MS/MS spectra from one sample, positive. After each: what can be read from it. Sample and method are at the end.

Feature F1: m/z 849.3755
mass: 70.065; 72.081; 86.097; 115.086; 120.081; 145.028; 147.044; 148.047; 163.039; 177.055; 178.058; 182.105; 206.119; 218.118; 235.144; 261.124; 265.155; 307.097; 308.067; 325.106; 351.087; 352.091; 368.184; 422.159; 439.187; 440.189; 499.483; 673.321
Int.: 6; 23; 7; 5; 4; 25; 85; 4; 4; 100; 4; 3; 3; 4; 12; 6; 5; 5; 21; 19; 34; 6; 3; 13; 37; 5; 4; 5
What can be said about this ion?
C47H53N4O11+; most likely C47H52N4O11 as [M+H]+. No structure assigned. This scan alone may not settle the call. (p = 0.73). Eluted at 3.8 min.
Assigned peaks: 439.187 C24H27N2O6+; 422.159 C24H24NO6+; 308.067 C16H10N3O4+; 265.155 C14H21N2O3+; 261.124 C14H17N2O3+; 235.144 C13H19N2O2+; 218.118 C13H16NO2+; 177.055 C10H9O3+; 147.044 C9H7O2+; 145.028 C9H5O2+; 115.086 C5H11N2O+; 86.097 C5H12N+; 72.081 C4H10N+; 70.065 C4H8N+

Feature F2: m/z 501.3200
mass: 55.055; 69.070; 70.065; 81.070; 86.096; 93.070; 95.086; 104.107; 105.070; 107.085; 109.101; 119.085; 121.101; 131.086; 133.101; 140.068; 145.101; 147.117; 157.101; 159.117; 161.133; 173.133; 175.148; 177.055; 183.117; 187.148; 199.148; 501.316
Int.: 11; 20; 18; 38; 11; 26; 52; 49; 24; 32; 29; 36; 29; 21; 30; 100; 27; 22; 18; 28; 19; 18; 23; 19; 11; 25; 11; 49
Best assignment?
Fragments with one fitting formula: 173.133 C13H17+, 161.133 C12H17+, 159.117 C12H15+, 157.101 C12H13+, 147.117 C11H15+, 145.101 C11H13+, 133.101 C10H13+, 131.086 C10H11+, 119.085 C9H11+, 109.101 C8H13+, 107.085 C8H11+, 105.070 C8H9+, 104.107 C5H14NO+, 95.086 C7H11+, 93.070 C7H9+, 86.096 C5H12N+, 81.070 C6H9+, 70.065 C4H8N+, 69.070 C5H9+, 55.055 C4H7+. Eluted at 3.8 min.

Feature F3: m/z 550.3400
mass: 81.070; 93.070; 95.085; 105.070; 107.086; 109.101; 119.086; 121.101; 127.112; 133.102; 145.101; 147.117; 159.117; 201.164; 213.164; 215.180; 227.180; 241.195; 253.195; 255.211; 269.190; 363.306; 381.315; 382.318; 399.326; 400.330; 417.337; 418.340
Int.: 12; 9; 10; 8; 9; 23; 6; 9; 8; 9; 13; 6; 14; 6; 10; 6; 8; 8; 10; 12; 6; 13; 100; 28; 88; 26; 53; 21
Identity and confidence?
C27H52NO8S+; most likely C27H48O8S as [M+NH4]+. No structure assigned. Eluted at 3.9 min.

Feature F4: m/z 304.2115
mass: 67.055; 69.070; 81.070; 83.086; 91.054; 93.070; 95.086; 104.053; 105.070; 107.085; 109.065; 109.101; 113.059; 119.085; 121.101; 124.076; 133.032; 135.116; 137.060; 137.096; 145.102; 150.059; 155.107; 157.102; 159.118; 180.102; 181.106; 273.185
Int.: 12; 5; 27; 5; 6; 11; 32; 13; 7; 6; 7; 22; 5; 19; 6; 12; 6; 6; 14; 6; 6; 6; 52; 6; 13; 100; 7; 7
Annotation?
Tentative composition C15H30NO5+. This spectrum alone may not be enough to confirm it. (p = 0.56). Eluted at 3.8 min.
Assigned peaks: 159.118 C12H15+; 157.102 C12H13+; 155.107 C9H15O2+; 145.102 C11H13+; 137.096 C9H13O+; 137.060 C8H9O2+; 135.116 C10H15+; 124.076 C7H10NO+; 119.085 C9H11+; 113.059 C6H9O2+; 109.101 C8H13+; 109.065 C7H9O+; 107.085 C8H11+; 105.070 C8H9+; 95.086 C7H11+; 93.070 C7H9+; 91.054 C7H7+; 83.086 C6H11+; 81.070 C6H9+; 69.070 C5H9+; 67.055 C5H7+

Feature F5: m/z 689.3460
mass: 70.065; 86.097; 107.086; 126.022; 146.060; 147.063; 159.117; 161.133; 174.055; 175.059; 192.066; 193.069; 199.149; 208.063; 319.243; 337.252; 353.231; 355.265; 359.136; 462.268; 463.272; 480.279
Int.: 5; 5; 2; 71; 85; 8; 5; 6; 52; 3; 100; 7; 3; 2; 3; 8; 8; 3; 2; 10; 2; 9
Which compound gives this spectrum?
Fragments with one fitting formula: 161.133 C12H17+, 159.117 C12H15+. Eluted at 3.8 min.

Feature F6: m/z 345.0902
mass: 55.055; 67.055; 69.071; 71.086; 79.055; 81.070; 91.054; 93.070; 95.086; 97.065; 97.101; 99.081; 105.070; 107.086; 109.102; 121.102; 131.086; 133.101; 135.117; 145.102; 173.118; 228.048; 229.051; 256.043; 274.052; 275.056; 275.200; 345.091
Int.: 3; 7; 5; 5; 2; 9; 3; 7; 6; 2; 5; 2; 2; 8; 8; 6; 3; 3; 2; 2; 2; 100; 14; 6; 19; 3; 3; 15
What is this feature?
C17H17N2O4S+; most likely C17H16N2O4S as [M+H]+. No structure assigned. (p = 0.73). Eluted at 3.8 min.
Assigned peaks: 345.091 C17H17N2O4S+ (precursor); 274.052 C14H12NO3S+ loss of C3H5NO; 256.043 C14H10NO2S+ loss of C3H7NO2; 228.048 C13H10NOS+; 107.086 C8H11+; 95.086 C7H11+; 93.070 C7H9+; 81.070 C6H9+; 71.086 C5H11+; 69.071 C5H9+; 67.055 C5H7+

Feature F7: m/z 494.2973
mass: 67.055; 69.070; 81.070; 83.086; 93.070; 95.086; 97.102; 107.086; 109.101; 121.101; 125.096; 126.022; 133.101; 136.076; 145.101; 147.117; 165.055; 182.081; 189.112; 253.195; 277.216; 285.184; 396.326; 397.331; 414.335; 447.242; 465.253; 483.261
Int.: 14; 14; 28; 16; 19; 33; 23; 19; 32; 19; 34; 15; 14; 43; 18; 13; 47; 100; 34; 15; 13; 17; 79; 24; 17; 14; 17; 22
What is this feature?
Fragments with one fitting formula: 147.117 C11H15+, 145.101 C11H13+, 133.101 C10H13+, 109.101 C8H13+, 107.086 C8H11+, 97.102 C7H13+, 95.086 C7H11+, 93.070 C7H9+, 83.086 C6H11+, 81.070 C6H9+, 69.070 C5H9+, 67.055 C5H7+. Eluted at 3.8 min.

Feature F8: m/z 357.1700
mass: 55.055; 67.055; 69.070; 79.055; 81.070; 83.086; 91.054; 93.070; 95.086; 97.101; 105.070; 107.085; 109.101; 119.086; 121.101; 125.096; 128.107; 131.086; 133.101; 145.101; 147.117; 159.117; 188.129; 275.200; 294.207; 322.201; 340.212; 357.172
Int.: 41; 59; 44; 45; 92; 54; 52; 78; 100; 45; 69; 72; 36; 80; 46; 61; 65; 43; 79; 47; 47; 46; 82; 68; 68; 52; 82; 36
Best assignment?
Fragments with one fitting formula: 159.117 C12H15+, 147.117 C11H15+, 145.101 C11H13+, 133.101 C10H13+, 131.086 C10H11+, 119.086 C9H11+, 109.101 C8H13+, 107.085 C8H11+, 105.070 C8H9+, 97.101 C7H13+, 95.086 C7H11+, 93.070 C7H9+, 91.054 C7H7+, 83.086 C6H11+, 81.070 C6H9+, 79.055 C6H7+, 69.070 C5H9+, 67.055 C5H7+, 55.055 C4H7+. Eluted at 3.8 min.

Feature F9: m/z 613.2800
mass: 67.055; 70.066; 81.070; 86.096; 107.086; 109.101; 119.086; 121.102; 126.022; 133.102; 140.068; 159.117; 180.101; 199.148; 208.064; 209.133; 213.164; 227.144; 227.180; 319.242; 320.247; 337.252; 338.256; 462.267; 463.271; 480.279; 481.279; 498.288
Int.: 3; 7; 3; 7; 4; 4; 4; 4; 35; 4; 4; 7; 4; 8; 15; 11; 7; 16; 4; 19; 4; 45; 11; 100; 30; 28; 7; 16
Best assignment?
Tentatively 3-Sulfocholyltaurine, CC(CCC(=O)NCCS(=O)(=O)O)C1CCC2C3C(O)CC4CC(OS(=O)(=O)O)CCC4(C)C3CC(O)C12C or a related isomer (C26H45NO10S2, [M+NH4]+). Likely class: Steroids and steroid derivatives. (p = 0.52). Eluted at 3.7 min.
Assigned peaks: 462.267 C22H40NO9+; 227.144 C16H19O+; 213.164 C16H21+; 208.064 C7H14NO4S+; 199.148 C15H19+; 159.117 C12H15+; 133.102 C10H13+; 126.022 C2H8NO3S+; 119.086 C9H11+; 86.096 C5H12N+; 70.066 C4H8N+
Candidates for C26H45NO10S2 [M+NH4]+, with the chance of each: 3-Sulfocholyltaurine, CC(CCC(=O)NCCS(=O)(=O)O)C1CCC2C3C(O)CC4CC(OS(=O)(=O)O)CCC4(C)C3CC(O)C12C, p=28%; CC(CCC(=O)NCCS(=O)(=O)O)C1CCC2C3C(OS(=O)(=O)O)CC4CC(O)CCC4(C)C3CC(O)C12C, p=14%; CC(CCC(=O)NCCS(=O)(=O)O)C1CCC2C3C(O)CC4CC(O)CCC4(C)C3CC(OS(=O)(=O)O)C12C (in silico), p=3%; not listed, p=55%

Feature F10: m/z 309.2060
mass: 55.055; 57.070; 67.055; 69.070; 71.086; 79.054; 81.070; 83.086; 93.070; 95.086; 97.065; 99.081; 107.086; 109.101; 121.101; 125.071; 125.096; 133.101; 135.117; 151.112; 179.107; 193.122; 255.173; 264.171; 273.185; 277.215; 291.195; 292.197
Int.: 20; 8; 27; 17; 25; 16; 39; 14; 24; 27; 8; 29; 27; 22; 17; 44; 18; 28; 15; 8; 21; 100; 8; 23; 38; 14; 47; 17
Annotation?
A weak lead: FA 18:4;O2, C18H28O4, [M+H]+. (p = 0.53). Eluted at 3.9 min.
Assigned peaks: 291.195 C18H27O3+ loss of H2O; 273.185 C18H25O2+ loss of 2 H2O; 264.171 C16H24O3+•; 255.173 C18H23O+ loss of 3 H2O; 193.122 C12H17O2+; 179.107 C11H15O2+; 151.112 C10H15O+; 135.117 C10H15+; 133.101 C10H13+; 125.096 C8H13O+; 109.101 C8H13+; 107.086 C8H11+; 99.081 C6H11O+; 97.065 C6H9O+; 95.086 C7H11+; 93.070 C7H9+; 83.086 C6H11+; 81.070 C6H9+; 79.054 C6H7+; 71.086 C5H11+; 69.070 C5H9+; 67.055 C5H7+; 57.070 C4H9+; 55.055 C4H7+

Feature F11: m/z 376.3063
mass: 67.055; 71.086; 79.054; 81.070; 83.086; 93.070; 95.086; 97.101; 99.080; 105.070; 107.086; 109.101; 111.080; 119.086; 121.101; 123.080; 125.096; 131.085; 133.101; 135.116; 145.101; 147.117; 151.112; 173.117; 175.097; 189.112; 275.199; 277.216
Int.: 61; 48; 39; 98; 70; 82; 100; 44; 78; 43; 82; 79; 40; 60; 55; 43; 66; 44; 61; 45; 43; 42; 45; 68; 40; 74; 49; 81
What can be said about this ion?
C20H42NO5+; most likely C20H38O5 as [M+NH4]+. No structure assigned. This scan alone may not settle the call. (p = 0.82). Eluted at 3.8 min.
Assigned peaks: 277.216 C18H29O2+ loss of C2H13NO3; 189.112 C9H17O4+; 175.097 C8H15O4+; 173.117 C9H17O3+; 151.112 C10H15O+; 147.117 C11H15+; 145.101 C11H13+; 135.116 C10H15+; 133.101 C10H13+; 131.085 C10H11+; 125.096 C8H13O+; 123.080 C8H11O+; 119.086 C9H11+; 111.080 C7H11O+; 109.101 C8H13+; 107.086 C8H11+; 105.070 C8H9+; 99.080 C6H11O+; 97.101 C7H13+; 95.086 C7H11+; 93.070 C7H9+; 83.086 C6H11+; 81.070 C6H9+; 79.054 C6H7+; 71.086 C5H11+; 67.055 C5H7+

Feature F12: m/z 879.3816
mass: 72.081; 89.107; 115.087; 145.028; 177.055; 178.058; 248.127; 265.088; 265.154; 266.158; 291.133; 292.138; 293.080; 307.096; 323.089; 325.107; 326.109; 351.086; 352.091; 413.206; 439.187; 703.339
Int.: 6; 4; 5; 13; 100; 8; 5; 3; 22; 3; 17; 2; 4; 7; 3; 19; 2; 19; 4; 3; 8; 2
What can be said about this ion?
Tentative composition C48H55N4O12+. (p = 0.89). Eluted at 3.8 min.
Assigned peaks: 439.187 C24H27N2O6+; 307.096 C19H15O4+; 291.133 C15H19N2O4+; 265.154 C14H21N2O3+; 248.127 C14H18NO3+; 177.055 C10H9O3+; 145.028 C9H5O2+; 115.087 C5H11N2O+; 72.081 C4H10N+

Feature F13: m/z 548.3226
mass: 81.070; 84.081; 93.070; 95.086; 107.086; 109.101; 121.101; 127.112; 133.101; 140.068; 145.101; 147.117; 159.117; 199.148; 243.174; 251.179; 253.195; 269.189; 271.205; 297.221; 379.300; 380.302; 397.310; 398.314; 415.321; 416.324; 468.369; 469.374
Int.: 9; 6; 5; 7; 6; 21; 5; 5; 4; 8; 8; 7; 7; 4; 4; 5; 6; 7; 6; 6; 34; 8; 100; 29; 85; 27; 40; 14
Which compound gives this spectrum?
The ion is C27H50NO8S+. Eluted at 3.7 min.

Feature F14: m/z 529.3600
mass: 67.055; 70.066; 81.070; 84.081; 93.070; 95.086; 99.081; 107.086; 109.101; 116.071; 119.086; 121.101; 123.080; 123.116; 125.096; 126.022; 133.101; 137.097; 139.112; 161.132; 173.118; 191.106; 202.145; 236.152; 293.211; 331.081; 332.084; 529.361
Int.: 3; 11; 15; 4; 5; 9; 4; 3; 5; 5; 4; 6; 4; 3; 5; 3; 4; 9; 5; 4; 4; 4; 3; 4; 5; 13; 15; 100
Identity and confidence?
Fragments with one fitting formula: 161.132 C12H17+, 139.112 C9H15O+, 137.097 C9H13O+, 133.101 C10H13+, 123.116 C9H15+, 119.086 C9H11+, 116.071 C5H10NO2+, 109.101 C8H13+, 107.086 C8H11+, 95.086 C7H11+, 93.070 C7H9+, 84.081 C5H10N+, 81.070 C6H9+, 70.066 C4H8N+, 67.055 C5H7+. Eluted at 3.8 min.

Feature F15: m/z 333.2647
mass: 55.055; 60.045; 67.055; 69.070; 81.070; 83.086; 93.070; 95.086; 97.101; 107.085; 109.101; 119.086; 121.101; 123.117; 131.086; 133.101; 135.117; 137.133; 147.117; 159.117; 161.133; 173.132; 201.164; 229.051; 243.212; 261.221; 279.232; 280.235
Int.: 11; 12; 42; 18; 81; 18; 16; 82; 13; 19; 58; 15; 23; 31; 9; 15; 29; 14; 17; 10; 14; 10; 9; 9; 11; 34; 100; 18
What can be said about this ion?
C18H37O5+; most likely C18H36O5 as [M+H]+. No structure assigned. Likely class: Fatty Acyls. This scan alone may not settle the call. (p = 0.83). Eluted at 3.8 min.
Assigned peaks: 279.232 C18H31O2+ loss of 3 H2O; 261.221 C18H29O+ loss of H8O4; 243.212 C18H27+ loss of H10O5; 201.164 C15H21+; 173.132 C13H17+; 161.133 C12H17+; 159.117 C12H15+; 147.117 C11H15+; 137.133 C10H17+; 135.117 C10H15+; 133.101 C10H13+; 131.086 C10H11+; 123.117 C9H15+; 119.086 C9H11+; 109.101 C8H13+; 107.085 C8H11+; 97.101 C7H13+; 95.086 C7H11+; 93.070 C7H9+; 83.086 C6H11+; 81.070 C6H9+; 69.070 C5H9+; 67.055 C5H7+; 55.055 C4H7+

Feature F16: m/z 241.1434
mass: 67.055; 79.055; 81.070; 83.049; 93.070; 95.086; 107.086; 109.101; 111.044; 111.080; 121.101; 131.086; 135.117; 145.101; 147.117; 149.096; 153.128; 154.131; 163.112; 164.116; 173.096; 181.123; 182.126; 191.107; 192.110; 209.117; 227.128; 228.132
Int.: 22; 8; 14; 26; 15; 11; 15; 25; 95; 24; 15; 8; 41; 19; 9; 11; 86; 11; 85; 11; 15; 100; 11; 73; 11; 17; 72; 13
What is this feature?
C13H21O4+; most likely C13H20O4 as [M+H]+. No structure assigned. (p = 0.71). Eluted at 3.8 min.
Assigned peaks: 227.128 C12H19O4+ loss of CH2; 209.117 C12H17O3+ loss of CH4O; 191.107 C12H15O2+ loss of CH6O2; 181.123 C11H17O2+ loss of C2H4O2; 173.096 C12H13O+ loss of CH8O3; 163.112 C11H15O+ loss of C2H6O3; 153.128 C10H17O+ loss of C3H4O3; 149.096 C10H13O+ loss of C3H8O3; 147.117 C11H15+ loss of C2H6O4; 145.101 C11H13+ loss of C2H8O4; 135.117 C10H15+; 131.086 C10H11+; 111.080 C7H11O+; 111.044 C6H7O2+; 109.101 C8H13+; 107.086 C8H11+; 95.086 C7H11+; 93.070 C7H9+; 83.049 C5H7O+; 81.070 C6H9+; 79.055 C6H7+; 67.055 C5H7+
Candidates for C13H20O4 [M+H]+, with the chance of each: methyl 7-(3-hydroxy-5-oxocyclopenten-1-yl)heptanoate, COC(=O)CCCCCCC1=CC(O)CC1=O, p=9%; methyl 7-(2,5-dioxocyclopentyl)heptanoate, COC(=O)CCCCCCC1C(=O)CCC1=O, p=9%; methyl 7-(2-methyl-5-oxo-2H-furan-4-yl)heptanoate, COC(=O)CCCCCCC1=CC(C)OC1=O, p=4%; methyl 7-(4-hydroxy-5-oxocyclopenten-1-yl)heptanoate, COC(=O)CCCCCCC1=CCC(O)C1=O, p=4%; not listed, p=74%

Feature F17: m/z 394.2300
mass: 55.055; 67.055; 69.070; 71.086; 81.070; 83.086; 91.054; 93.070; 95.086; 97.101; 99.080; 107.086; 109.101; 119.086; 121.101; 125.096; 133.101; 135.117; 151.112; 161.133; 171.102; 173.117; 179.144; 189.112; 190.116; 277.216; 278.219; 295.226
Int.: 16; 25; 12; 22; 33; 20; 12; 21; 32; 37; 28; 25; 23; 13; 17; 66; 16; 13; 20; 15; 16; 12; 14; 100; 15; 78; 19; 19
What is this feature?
Fragments with one fitting formula: 161.133 C12H17+, 135.117 C10H15+, 133.101 C10H13+, 119.086 C9H11+, 109.101 C8H13+, 107.086 C8H11+, 97.101 C7H13+, 95.086 C7H11+, 93.070 C7H9+, 91.054 C7H7+, 83.086 C6H11+, 81.070 C6H9+, 71.086 C5H11+, 69.070 C5H9+, 67.055 C5H7+, 55.055 C4H7+. Eluted at 3.8 min.

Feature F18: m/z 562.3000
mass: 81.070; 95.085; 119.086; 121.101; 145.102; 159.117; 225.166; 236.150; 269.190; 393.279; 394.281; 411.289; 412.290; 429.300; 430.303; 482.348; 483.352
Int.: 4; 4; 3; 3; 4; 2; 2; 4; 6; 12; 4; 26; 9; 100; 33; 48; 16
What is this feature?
Tentative composition C27H48NO9S+. Eluted at 3.8 min.

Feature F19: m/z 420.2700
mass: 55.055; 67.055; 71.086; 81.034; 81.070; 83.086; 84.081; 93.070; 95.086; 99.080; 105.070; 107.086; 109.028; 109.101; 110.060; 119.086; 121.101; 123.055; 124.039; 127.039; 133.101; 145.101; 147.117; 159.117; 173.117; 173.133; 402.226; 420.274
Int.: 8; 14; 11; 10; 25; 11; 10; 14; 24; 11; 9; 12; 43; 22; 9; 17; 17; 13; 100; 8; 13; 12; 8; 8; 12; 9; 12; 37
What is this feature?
Fragments with one fitting formula: 173.133 C13H17+, 159.117 C12H15+, 147.117 C11H15+, 145.101 C11H13+, 133.101 C10H13+, 119.086 C9H11+, 109.101 C8H13+, 107.086 C8H11+, 105.070 C8H9+, 95.086 C7H11+, 93.070 C7H9+, 84.081 C5H10N+, 83.086 C6H11+, 81.070 C6H9+, 71.086 C5H11+, 67.055 C5H7+, 55.055 C4H7+. Eluted at 3.8 min.

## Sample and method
Species: Mus musculus
Acquired on: Q Exactive
Preparation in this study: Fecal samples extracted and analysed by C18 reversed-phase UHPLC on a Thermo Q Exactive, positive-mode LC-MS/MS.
Strain: C57BL/6N
Treatment: sleep disruption
Material: feces
Method: C18 RP UHPLC, Q Exactive, positive mode
Latitude and longitude as deposited: 42.06 N, 87.67 W
Medium: regular chow diet
Time: before sleep disruption
Dataset: ONR MouseStudy
